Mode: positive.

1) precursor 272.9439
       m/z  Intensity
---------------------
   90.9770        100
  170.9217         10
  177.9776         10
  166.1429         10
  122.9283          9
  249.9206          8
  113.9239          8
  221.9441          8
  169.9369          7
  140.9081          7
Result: Reads as inorganic or metal-containing ion. tR 1.1 min.

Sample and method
Sample origin: Nepenthes x ventrata
Acquired on: Bruker Daltonics maXis series
Material: leaf blade
Treatment: untreated (no prey)
Method: concentrated injection, positive mode
Extract: polar (methanol buffer)
Time: 72 h
Data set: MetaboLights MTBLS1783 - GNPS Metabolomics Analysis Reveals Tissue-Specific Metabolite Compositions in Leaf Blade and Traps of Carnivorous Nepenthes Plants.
Tags: GNPS Metabolomics MetaboLights
